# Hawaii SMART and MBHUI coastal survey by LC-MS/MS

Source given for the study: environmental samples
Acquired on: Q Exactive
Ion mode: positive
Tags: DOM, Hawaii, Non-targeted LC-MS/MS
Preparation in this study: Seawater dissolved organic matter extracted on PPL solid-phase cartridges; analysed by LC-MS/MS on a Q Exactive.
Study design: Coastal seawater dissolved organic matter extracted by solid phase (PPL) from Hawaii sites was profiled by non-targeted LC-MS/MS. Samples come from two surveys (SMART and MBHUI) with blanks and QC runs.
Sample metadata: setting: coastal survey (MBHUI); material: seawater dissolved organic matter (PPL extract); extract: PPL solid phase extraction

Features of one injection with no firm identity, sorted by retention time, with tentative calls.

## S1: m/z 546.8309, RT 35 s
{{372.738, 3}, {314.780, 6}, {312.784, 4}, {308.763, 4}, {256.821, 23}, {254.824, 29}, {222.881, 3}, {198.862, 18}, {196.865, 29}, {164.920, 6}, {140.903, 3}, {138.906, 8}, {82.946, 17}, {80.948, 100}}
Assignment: Likely inorganic or metal-containing ion.

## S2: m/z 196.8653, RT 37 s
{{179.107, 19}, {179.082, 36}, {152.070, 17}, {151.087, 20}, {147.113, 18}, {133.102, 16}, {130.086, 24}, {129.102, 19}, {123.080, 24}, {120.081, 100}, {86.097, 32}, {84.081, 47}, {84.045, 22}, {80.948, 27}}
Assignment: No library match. No formula scored well.

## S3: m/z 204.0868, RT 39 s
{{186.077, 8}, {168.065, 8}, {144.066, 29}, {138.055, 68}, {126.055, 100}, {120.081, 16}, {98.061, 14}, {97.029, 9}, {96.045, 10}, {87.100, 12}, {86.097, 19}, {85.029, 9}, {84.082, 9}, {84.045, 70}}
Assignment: [M+H-H2O]+ of C8H15NO6; probably N-acetylglucosamine, CC(=O)NC1C(O)OC(CO)C(O)C1O or a near isomer. Likely class: Organooxygen compounds.
Annotated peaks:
84.045 = C4H6NO+ (C4H8O4 lost)
84.082 = C5H10N+ (C3H4O5 lost)
85.029 = C4H5O2+ (C4H9NO3 lost)
86.097 = C5H12N+ (C3H2O5 lost)
96.045 = C5H6NO+ (C3H8O4 lost)
97.029 = C5H5O2+ (C3H9NO3 lost)
98.061 = C5H8NO+ (C3H6O4 lost)
126.055 = C6H8NO2+ (C2H6O3 lost)
138.055 = C7H8NO2+ (CH6O3 lost)
144.066 = C6H10NO3+ (C2H4O2 lost)
168.065 = C8H10NO3+ (2 H2O lost)
186.077 = C8H12NO4+ (H2O lost)
Ranked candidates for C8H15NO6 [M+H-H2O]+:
N-acetylglucosamine, CC(=O)NC1C(O)OC(CO)C(O)C1O: 44%
N-Acetyl-D-Mannosamine, CC(=O)NC(C=O)C(O)C(O)C(O)CO: 5%
none of these: 51%

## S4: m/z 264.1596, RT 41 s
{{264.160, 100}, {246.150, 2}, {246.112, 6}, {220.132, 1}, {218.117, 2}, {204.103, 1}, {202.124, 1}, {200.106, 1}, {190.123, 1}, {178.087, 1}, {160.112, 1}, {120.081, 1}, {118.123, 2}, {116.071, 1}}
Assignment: The ion is C15H22NO3+.
Annotated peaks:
116.071 = C5H10NO2+ (C10H12O lost)
118.123 = C6H16NO+ (C9H6O2 lost)
120.081 = C8H10N+ (C7H12O3 lost)
160.112 = C11H14N+ (C4H8O3 lost)
178.087 = C10H12NO2+ (C5H10O lost)
190.123 = C12H16NO+ (C3H6O2 lost)
202.124 = C13H16NO+ (C2H6O2 lost)
204.103 = C12H14NO2+ (C3H8O lost)
218.117 = C13H16NO2+ (C2H6O lost)
246.150 = C15H20NO2+ (H2O lost)
264.160 = C15H22NO3+ (precursor)

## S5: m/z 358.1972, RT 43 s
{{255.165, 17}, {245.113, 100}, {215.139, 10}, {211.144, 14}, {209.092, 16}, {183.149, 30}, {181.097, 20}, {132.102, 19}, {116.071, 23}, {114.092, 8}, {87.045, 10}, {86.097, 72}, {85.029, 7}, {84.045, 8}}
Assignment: Tentatively Ile-Pro-Glu, CCC(C)C(N)C(=O)N1CCCC1C(=O)NC(CCC(=O)O)C(=O)O or a related isomer (C16H27N3O6, [M+H]+).
Annotated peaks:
84.045 = C4H6NO+
85.029 = C4H5O2+
86.097 = C5H12N+
87.045 = C4H7O2+
114.092 = C6H12NO+
116.071 = C5H10NO2+
132.102 = C6H14NO2+
181.097 = C9H13N2O2+ (C7H15NO4 lost)
183.149 = C10H19N2O+ (C6H9NO5 lost)
209.092 = C10H13N2O3+ (C6H15NO3 lost)
211.144 = C11H19N2O2+ (C5H9NO4 lost)
215.139 = C10H19N2O3+ (C6H9NO3 lost)
245.113 = C10H17N2O5+ (C6H11NO lost)
Ranked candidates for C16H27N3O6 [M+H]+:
Ile-Pro-Glu, CCC(C)C(N)C(=O)N1CCCC1C(=O)NC(CCC(=O)O)C(=O)O: 10%
Leu-Pro-Glu, CC(C)CC(N)C(=O)N1CCCC1C(=O)NC(CCC(=O)O)C(=O)O: 10%
none of these: 80%

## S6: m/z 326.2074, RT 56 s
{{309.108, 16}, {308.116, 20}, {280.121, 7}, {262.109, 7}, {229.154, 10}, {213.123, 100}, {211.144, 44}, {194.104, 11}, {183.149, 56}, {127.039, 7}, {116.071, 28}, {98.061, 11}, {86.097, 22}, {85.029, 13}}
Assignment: Tentatively Ile-Pro-Pro, CCC(C)C(N)C(=O)N1CCCC1C(=O)N1CCCC1C(=O)O or a related isomer (C16H27N3O4, [M+H]+). Likely class: Polypeptides.
Annotated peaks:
85.029 = C4H5O2+
86.097 = C5H12N+
98.061 = C5H8NO+
116.071 = C5H10NO2+
127.039 = C6H7O3+ (C10H21N3O lost)
183.149 = C10H19N2O+ (C6H9NO3 lost)
211.144 = C11H19N2O2+ (C5H9NO2 lost)
213.123 = C10H17N2O3+ (C6H11NO lost)
229.154 = C11H21N2O3+ (C5H7NO lost)
Ranked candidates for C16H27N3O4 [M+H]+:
Ile-Pro-Pro, CCC(C)C(N)C(=O)N1CCCC1C(=O)N1CCCC1C(=O)O: 12%
Leu-Pro-Pro, CC(C)CC(N)C(=O)N1CCCC1C(=O)N1CCCC1C(=O)O: 12%
none of these: 76%

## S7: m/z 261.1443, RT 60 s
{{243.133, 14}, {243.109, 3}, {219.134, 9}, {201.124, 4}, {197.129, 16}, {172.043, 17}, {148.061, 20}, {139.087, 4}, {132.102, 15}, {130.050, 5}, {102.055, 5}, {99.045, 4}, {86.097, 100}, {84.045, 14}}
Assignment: Tentatively Isoleucylglutamate, CCC(C)C(N)C(=O)NC(CCC(=O)O)C(=O)O or a related isomer (C11H20N2O5, [M+H]+).
Annotated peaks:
84.045 = C4H6NO+ (C7H15NO4 lost)
86.097 = C5H12N+ (C6H9NO5 lost)
99.045 = C5H7O2+ (C6H14N2O3 lost)
102.055 = C4H8NO2+ (C7H13NO3 lost)
130.050 = C5H8NO3+ (C6H13NO2 lost)
132.102 = C6H14NO2+ (C5H7NO3 lost)
139.087 = C7H11N2O+ (C4H10O4 lost)
148.061 = C5H10NO4+ (C6H11NO lost)
197.129 = C10H17N2O2+ (CH2O2 + H2O lost)
201.124 = C9H17N2O3+ (C2H4O2 lost)
219.134 = C9H19N2O4+ (C2H2O lost)

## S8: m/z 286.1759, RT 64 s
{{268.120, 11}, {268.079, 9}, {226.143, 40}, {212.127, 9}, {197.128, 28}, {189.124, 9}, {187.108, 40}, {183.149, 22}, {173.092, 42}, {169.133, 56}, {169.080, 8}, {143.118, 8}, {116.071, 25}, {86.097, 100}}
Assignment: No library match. No formula scored well. Fragments with one fitting formula: 143.118 C7H15N2O+, 116.071 C5H10NO2+, 86.097 C5H12N+. Commonly read as 86.097 (leucine or isoleucine immonium), though other structures fit.

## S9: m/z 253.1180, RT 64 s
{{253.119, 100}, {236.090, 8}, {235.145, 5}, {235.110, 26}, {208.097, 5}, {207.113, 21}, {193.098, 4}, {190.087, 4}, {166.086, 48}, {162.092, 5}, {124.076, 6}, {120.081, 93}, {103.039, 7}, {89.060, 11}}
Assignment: Tentatively Ser-phe, NC(CO)C(=O)NC(Cc1ccccc1)C(=O)O or a related isomer (C12H16N2O4, [M+H]+). Likely class: Carboxylic acids and derivatives.
Annotated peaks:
89.060 = C4H9O2+ (C8H8N2O2 lost)
103.039 = C4H7O3+ (C8H10N2O lost)
120.081 = C8H10N+ (C4H7NO4 lost)
124.076 = C7H10NO+ (C5H7NO3 lost)
162.092 = C10H12NO+ (C2H5NO3 lost)
166.086 = C9H12NO2+ (C3H5NO2 lost)
190.087 = C11H12NO2+ (CH5NO2 lost)
193.098 = C10H13N2O2+ (C2H4O2 lost)
207.113 = C11H15N2O2+ (CH2O2 lost)
208.097 = C11H14NO3+ (CH3NO lost)
253.119 = C12H17N2O4+ (precursor)

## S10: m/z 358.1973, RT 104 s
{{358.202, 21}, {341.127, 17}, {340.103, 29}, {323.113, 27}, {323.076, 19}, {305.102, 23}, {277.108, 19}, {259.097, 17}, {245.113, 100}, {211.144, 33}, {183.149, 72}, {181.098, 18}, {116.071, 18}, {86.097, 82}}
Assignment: C16H28N3O6+; most likely C16H27N3O6 as [M+H]+. No structure assigned.
Annotated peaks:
86.097 = C5H12N+
116.071 = C5H10NO2+
181.098 = C9H13N2O2+ (C7H15NO4 lost)
183.149 = C10H19N2O+ (C6H9NO5 lost)
211.144 = C11H19N2O2+ (C5H9NO4 lost)
245.113 = C10H17N2O5+ (C6H11NO lost)
358.202 = C16H28N3O6+ (precursor)
Ranked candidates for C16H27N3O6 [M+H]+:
Ile-Pro-Glu, CCC(C)C(N)C(=O)N1CCCC1C(=O)NC(CCC(=O)O)C(=O)O: 16%
Leu-Pro-Glu, CC(C)CC(N)C(=O)N1CCCC1C(=O)NC(CCC(=O)O)C(=O)O: 15%
Ile-Glu-Pro, CCC(C)C(N)C(=O)NC(CCC(=O)O)C(=O)N1CCCC1C(=O)O: 6%
CCC(C)C(N)C(=O)N1CCCC1C(=O)NC(C(=O)O)C(C)C(=O)O (in silico): 3%
none of these: 60%

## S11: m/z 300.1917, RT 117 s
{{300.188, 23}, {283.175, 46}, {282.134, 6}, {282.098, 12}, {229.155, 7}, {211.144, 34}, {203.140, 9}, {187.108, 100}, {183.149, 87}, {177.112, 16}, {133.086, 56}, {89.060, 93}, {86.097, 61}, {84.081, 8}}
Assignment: Ion formula probably C14H26N3O4+. The call may need more than this one scan.
Annotated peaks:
84.081 = C5H10N+
86.097 = C5H12N+
183.149 = C10H19N2O+ (C4H7NO3 lost)
187.108 = C8H15N2O3+ (C6H11NO lost)
203.140 = C9H19N2O3+ (C5H7NO lost)
211.144 = C11H19N2O2+ (C3H7NO2 lost)
229.155 = C11H21N2O3+ (C3H5NO lost)
Ranked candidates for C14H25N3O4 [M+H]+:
Ala-Pro-Ile, CCC(C)C(NC(=O)C1CCCN1C(=O)C(C)N)C(=O)O: 16%
Ala-Ile-Pro, CCC(C)C(NC(=O)C(C)N)C(=O)N1CCCC1C(=O)O: 5%
Ala-Pro-Leu, CC(C)CC(NC(=O)C1CCCN1C(=O)C(C)N)C(=O)O: 3%
none of these: 76%

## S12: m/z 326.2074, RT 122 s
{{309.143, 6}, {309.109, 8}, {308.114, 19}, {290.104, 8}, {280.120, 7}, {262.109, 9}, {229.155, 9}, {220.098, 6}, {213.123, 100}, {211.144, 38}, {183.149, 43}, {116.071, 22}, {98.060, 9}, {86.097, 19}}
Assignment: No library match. Formula candidates: C16H28N3O4+ 0.67. If right, neutral C16H27N3O4, [M+H]+. Under C16H28N3O4+: fragment formulas: 229.155 C11H21N2O3+, 213.123 C10H17N2O3+, 211.144 C11H19N2O2+, 183.149 C10H19N2O+, 116.071 C5H10NO2+, 98.060 C5H8NO+, 86.097 C5H12N+.

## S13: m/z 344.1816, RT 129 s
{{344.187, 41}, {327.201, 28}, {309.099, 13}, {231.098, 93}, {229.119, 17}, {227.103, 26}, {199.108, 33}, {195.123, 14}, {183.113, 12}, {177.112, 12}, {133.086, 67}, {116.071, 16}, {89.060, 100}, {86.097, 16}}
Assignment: Tentatively Leu-Asp-Pro, CC(C)CC(N)C(=O)NC(CC(=O)O)C(=O)N1CCCC1C(=O)O or a related isomer (C15H25N3O6, [M+H]+).
Annotated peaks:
86.097 = C5H12N+
89.060 = C4H9O2+
116.071 = C5H10NO2+
133.086 = C6H13O3+
177.112 = C8H17O4+ (C7H9N3O2 lost)
183.113 = C9H15N2O2+ (C6H11NO4 lost)
195.123 = C8H19O5+ (C7H7N3O lost)
199.108 = C9H15N2O3+ (C6H11NO3 lost)
227.103 = C10H15N2O4+ (C5H11NO2 lost)
229.119 = C10H17N2O4+ (C5H9NO2 lost)
231.098 = C9H15N2O5+ (C6H11NO lost)
344.187 = C15H26N3O6+ (precursor)

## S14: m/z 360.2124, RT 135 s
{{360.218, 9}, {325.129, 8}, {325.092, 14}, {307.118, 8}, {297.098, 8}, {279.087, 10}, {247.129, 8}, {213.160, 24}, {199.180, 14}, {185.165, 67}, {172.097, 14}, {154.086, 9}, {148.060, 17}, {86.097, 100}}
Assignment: Tentatively Ile-Val-Glu, CCC(C)C(N)C(=O)NC(C(=O)NC(CCC(=O)O)C(=O)O)C(C)C or a related isomer (C16H29N3O6, [M+H]+).
Annotated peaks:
86.097 = C5H12N+
148.060 = C5H10NO4+
154.086 = C8H12NO2+
172.097 = C8H14NO3+ (C8H16N2O3 lost)
185.165 = C10H21N2O+ (C6H9NO5 lost)
199.180 = C11H23N2O+ (C5H7NO5 lost)
213.160 = C11H21N2O2+ (C5H9NO4 lost)
247.129 = C10H19N2O5+ (C6H11NO lost)
360.218 = C16H30N3O6+ (precursor)
Ranked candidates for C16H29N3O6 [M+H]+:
Leu-Val-Glu, CC(C)CC(N)C(=O)NC(C(=O)NC(CCC(=O)O)C(=O)O)C(C)C: 18%
Ile-Val-Glu, CCC(C)C(N)C(=O)NC(C(=O)NC(CCC(=O)O)C(=O)O)C(C)C: 9%
Val-Leu-Glu, CC(C)CC(NC(=O)C(N)C(C)C)C(=O)NC(CCC(=O)O)C(=O)O: 4%
none of these: 69%

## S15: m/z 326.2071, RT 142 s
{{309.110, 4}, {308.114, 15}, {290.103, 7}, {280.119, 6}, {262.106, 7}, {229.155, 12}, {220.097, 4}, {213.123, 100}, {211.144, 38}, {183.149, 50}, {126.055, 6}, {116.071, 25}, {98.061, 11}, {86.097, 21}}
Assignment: Tentatively Ile-Pro-Pro, CCC(C)C(N)C(=O)N1CCCC1C(=O)N1CCCC1C(=O)O or a related isomer (C16H27N3O4, [M+H]+). Likely class: Polypeptides.
Annotated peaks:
86.097 = C5H12N+
98.061 = C5H8NO+
116.071 = C5H10NO2+
126.055 = C6H8NO2+
183.149 = C10H19N2O+ (C6H9NO3 lost)
211.144 = C11H19N2O2+ (C5H9NO2 lost)
213.123 = C10H17N2O3+ (C6H11NO lost)
229.155 = C11H21N2O3+ (C5H7NO lost)
Ranked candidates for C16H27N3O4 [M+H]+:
Ile-Pro-Pro, CCC(C)C(N)C(=O)N1CCCC1C(=O)N1CCCC1C(=O)O: 21%
Leu-Pro-Pro, CC(C)CC(N)C(=O)N1CCCC1C(=O)N1CCCC1C(=O)O: 21%
none of these: 58%
